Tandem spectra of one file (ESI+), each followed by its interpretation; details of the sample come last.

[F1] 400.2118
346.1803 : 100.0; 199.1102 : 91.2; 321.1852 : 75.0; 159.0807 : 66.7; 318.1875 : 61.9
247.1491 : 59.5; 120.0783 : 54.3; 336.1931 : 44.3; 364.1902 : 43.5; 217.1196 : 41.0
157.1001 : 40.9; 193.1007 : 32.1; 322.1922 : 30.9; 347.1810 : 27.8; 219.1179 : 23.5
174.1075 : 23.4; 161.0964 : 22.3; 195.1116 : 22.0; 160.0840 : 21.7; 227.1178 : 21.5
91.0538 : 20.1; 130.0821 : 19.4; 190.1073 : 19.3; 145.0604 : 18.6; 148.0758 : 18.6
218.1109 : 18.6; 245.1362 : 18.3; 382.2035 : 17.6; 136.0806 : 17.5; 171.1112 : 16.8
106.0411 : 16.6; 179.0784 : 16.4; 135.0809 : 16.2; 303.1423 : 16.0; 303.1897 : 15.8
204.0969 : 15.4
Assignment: Ion formula probably C23H30NO5+. Confidence 0.61. Eluted at 2.8 min.
Peak formulas, by exact mass: 91.0538 = C7H7+ | 135.0809 = C9H11O+ | 148.0758 = C9H10NO+ | 157.1001 = C12H13+ | 159.0807 = C11H11O+ | 161.0964 = C11H13O+ | 190.1073 = C8H16NO4+ | 193.1007 = C15H13+ | 199.1102 = C14H15O+ | 219.1179 = C17H15+ loss of C6H15NO5 | 245.1362 = C12H21O5+ loss of C11H9N | 247.1491 = C19H19+ loss of C4H11NO5 | 318.1875 = C22H24NO+ loss of CH6O4 | 321.1852 = C22H25O2+ loss of CH5NO3 | 346.1803 = C23H24NO2+ loss of 3 H2O | 364.1902 = C23H26NO3+ loss of 2 H2O | 382.2035 = C23H28NO4+ loss of H2O

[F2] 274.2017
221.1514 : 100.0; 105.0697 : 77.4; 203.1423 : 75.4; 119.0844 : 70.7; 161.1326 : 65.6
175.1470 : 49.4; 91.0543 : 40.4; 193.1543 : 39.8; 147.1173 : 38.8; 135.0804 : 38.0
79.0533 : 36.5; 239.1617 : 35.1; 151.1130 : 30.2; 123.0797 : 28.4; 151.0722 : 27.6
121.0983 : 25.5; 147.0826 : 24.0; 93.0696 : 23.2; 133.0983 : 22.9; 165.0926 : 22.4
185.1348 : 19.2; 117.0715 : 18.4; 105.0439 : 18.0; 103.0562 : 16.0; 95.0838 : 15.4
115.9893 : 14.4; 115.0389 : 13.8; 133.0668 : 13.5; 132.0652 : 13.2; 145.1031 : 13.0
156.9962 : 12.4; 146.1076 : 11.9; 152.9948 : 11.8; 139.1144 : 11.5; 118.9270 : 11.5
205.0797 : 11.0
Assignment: Ion formula probably C14H28NO4+. Confidence 0.88. Eluted at 2.6 min.
Peak formulas, by exact mass: 79.0533 = C6H7+ loss of C8H21NO4 | 91.0543 = C7H7+ loss of C7H21NO4 | 93.0696 = C7H9+ loss of C7H19NO4 | 95.0838 = C7H11+ loss of C7H17NO4 | 105.0697 = C8H9+ loss of C6H19NO4 | 115.0389 = C5H7O3+ loss of C9H21NO | 117.0715 = C9H9+ loss of C5H19NO4 | 119.0844 = C9H11+ loss of C5H17NO4 | 123.0797 = C8H11O+ loss of C6H17NO3 | 132.0652 = C5H10NO3+ loss of C9H18O | 135.0804 = C9H11O+ loss of C5H17NO3 | 145.1031 = C11H13+ loss of C3H15NO4 | 147.1173 = C11H15+ loss of C3H13NO4 | 161.1326 = C12H17+ loss of C2H11NO4 | 175.1470 = C13H19+ loss of CH9NO4 | 203.1423 = C14H19O+ loss of H9NO3 | 221.1514 = C14H21O2+ loss of 2 H2O + NH3 | 239.1617 = C14H23O3+ loss of H2O + NH3

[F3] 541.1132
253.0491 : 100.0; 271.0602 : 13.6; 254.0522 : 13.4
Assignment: The ion is C30H21O10+. Class: Flavonoids. A better scan would help confirm this. Confidence 0.92. Eluted at 3.0 min.
Peak formulas, by exact mass: 253.0491 = C15H9O4+ | 271.0602 = C15H11O5+

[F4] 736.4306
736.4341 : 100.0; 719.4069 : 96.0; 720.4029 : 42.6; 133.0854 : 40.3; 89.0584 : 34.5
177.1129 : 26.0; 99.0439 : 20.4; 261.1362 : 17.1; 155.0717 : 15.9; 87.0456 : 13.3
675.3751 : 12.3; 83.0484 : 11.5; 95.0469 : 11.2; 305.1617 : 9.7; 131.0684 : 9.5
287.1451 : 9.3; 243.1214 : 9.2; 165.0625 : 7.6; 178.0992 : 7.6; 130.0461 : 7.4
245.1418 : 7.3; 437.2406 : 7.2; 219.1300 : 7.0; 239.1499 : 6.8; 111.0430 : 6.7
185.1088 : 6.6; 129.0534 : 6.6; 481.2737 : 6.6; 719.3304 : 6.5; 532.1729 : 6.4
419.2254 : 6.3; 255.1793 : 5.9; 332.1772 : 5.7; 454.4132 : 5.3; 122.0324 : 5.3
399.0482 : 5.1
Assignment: Ion formula probably C32H66NO17+. Confidence 0.56. Eluted at 2.2 min.
Peak formulas, by exact mass: 83.0484 = C5H7O+ | 87.0456 = C4H7O2+ | 89.0584 = C4H9O2+ | 99.0439 = C5H7O2+ | 111.0430 = C6H7O2+ | 129.0534 = C6H9O3+ | 131.0684 = C6H11O3+ | 133.0854 = C6H13O3+ | 155.0717 = C8H11O3+ | 177.1129 = C8H17O4+ | 239.1499 = C10H23O6+ | 243.1214 = C12H19O5+ | 287.1451 = C21H19O+ | 305.1617 = C14H25O7+ | 675.3751 = C30H59O16+ loss of C2H7NO | 719.4069 = C32H63O17+ loss of NH3 | 720.4029 = C31H62NO17+ loss of CH4 | 736.4341 = C32H66NO17+ precursor

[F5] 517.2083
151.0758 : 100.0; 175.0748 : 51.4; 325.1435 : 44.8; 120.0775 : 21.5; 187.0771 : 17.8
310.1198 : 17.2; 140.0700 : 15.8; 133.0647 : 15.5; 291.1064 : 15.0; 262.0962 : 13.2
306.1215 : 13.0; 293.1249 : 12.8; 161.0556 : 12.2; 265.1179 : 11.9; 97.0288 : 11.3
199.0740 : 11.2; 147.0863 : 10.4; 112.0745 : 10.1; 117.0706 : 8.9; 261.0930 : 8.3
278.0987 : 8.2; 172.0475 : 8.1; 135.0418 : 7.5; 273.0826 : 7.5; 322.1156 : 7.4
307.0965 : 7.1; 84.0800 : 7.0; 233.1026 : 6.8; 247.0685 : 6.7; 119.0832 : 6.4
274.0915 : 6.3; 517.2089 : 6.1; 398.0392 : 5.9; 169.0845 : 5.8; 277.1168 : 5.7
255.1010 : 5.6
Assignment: Ion formula probably C27H33O10+. Confidence 0.90. Eluted at 2.4 min.
Peak formulas, by exact mass: 97.0288 = C5H5O2+ | 117.0706 = C9H9+ | 133.0647 = C9H9O+ | 151.0758 = C9H11O2+ | 169.0845 = C9H13O3+ | 175.0748 = C11H11O2+ | 187.0771 = C12H11O2+ | 199.0740 = C13H11O2+ | 233.1026 = C10H17O6+ | 247.0685 = C6H15O10+ | 255.1010 = C16H15O3+ | 261.0930 = C18H13O2+ | 273.0826 = C8H17O10+ | 291.1064 = C12H19O8+ | 293.1249 = C12H21O8+ | 307.0965 = C19H15O4+ | 325.1435 = C20H21O4+ loss of C7H12O6 | 517.2089 = C27H33O10+ precursor

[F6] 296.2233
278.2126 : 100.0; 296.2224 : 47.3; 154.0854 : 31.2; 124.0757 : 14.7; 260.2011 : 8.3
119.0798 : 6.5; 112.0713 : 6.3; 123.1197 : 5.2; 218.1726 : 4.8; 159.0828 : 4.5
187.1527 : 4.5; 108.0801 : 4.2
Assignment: Ion formula probably C17H30NO3+. Confidence 0.86. Eluted at 2.0 min.
Peak formulas, by exact mass: 108.0801 = C7H10N+ loss of C10H20O3 | 124.0757 = C7H10NO+ loss of C10H20O2 | 154.0854 = C8H12NO2+ loss of C9H18O | 218.1726 = C11H24NO3+ loss of C6H6 | 260.2011 = C17H26NO+ loss of 2 H2O | 278.2126 = C17H28NO2+ loss of H2O | 296.2224 = C17H30NO3+ precursor

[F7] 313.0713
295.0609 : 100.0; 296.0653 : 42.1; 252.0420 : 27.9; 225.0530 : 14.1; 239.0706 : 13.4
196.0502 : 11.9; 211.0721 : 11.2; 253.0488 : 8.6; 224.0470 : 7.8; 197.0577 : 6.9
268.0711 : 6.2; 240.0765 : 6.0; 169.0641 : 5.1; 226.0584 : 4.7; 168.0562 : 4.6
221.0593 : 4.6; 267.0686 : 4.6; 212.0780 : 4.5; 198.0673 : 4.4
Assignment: C17H13O6+; most likely C17H12O6 as [M+H]+. No structure assigned. Confidence 0.84. Eluted at 2.9 min.
Candidates for C17H12O6 [M+H]+, with the chance of each: 0.21 8-Hydroxy-3-methoxy-1-methylanthraquinone-2-carboxylic acid, COc1cc2c(c(C)c1C(=O)O)C(=O)c1c(O)cccc1C2=O | 0.79 other
Peak formulas, by exact mass: 169.0641 = C12H9O+ loss of C5H4O5 | 197.0577 = C13H9O2+ loss of C4H4O4 | 221.0593 = C15H9O2+ loss of C2H4O4 | 225.0530 = C14H9O3+ loss of C3H4O3 | 239.0706 = C15H11O3+ loss of C2H2O3 | 253.0488 = C15H9O4+ loss of C2H4O2 | 295.0609 = C17H11O5+ loss of H2O

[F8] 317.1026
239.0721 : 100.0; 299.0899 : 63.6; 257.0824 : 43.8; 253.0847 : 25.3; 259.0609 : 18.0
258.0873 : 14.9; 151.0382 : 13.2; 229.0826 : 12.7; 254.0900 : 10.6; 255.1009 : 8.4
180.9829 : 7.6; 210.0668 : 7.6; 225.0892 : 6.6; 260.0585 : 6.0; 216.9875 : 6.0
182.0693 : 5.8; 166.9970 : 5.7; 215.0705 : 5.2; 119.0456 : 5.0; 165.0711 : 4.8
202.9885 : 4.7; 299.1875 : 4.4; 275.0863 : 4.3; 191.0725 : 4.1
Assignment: C17H17O6+; most likely C17H16O6 as [M+H]+. No structure assigned. Confidence 0.77. Eluted at 2.3 min.
Peak formulas, by exact mass: 151.0382 = C8H7O3+ loss of C9H10O3 | 165.0711 = C13H9+ loss of C4H8O6 | 191.0725 = C11H11O3+ loss of C6H6O3 | 215.0705 = C13H11O3+ loss of C4H6O3 | 225.0892 = C15H13O2+ loss of C2H4O4 | 239.0721 = C15H11O3+ loss of C2H6O3 | 253.0847 = C16H13O3+ loss of CH2O2 + H2O | 255.1009 = C16H15O3+ loss of CH2O3 | 257.0824 = C15H13O4+ loss of C2H4O2 | 259.0609 = C14H11O5+ loss of C3H6O | 299.0899 = C17H15O5+ loss of H2O

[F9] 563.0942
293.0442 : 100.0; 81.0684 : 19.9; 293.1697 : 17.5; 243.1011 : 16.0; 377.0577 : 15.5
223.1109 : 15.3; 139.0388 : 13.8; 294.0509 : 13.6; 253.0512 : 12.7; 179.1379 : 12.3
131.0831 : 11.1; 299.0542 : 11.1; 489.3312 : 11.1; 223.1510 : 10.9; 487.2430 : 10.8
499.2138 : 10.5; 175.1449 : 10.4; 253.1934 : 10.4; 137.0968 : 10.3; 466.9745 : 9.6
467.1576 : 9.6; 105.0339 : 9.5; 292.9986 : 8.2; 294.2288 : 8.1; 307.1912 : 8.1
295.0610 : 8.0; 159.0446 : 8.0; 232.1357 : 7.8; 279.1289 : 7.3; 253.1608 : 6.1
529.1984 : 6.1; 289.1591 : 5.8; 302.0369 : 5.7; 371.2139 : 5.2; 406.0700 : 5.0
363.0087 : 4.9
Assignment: Ion formula probably C30H20NaO10+. Confidence 0.61. Eluted at 3.0 min.
Peak formulas, by exact mass: 105.0339 = C7H5O+ | 139.0388 = C7H7O3+ | 159.0446 = C10H7O2+

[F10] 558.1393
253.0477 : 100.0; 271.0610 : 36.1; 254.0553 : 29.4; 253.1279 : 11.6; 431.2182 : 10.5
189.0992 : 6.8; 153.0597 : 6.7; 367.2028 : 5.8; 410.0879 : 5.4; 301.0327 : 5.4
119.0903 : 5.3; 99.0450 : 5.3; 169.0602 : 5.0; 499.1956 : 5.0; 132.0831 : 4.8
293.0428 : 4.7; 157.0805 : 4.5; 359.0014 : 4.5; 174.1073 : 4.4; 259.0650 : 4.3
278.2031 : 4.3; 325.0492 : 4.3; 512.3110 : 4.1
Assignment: Ion formula probably C30H24NO10+. Confidence 0.60. Eluted at 3.0 min.
Peak formulas, by exact mass: 99.0450 = C5H7O2+ | 253.0477 = C15H9O4+ | 271.0610 = C15H11O5+ | 293.0428 = C17H9O5+ | 301.0327 = C15H9O7+ | 410.0879 = C21H16NO8+ loss of C9H8O2

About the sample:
Mass spectrometer: Maxis II HD Bruker q-TOF
Study design: A spectral library of natural product standards from the NIH NGC collection, analysed by untargeted LC-MS/MS in positive ionization mode. Each run is a pooled well of pure compounds from a 96-well plate, so there are no experimental groups to compare.
Run details: material: N-(1-hydroxy-3-phenylpropan-2-yl)benzamide; run type: standard
Data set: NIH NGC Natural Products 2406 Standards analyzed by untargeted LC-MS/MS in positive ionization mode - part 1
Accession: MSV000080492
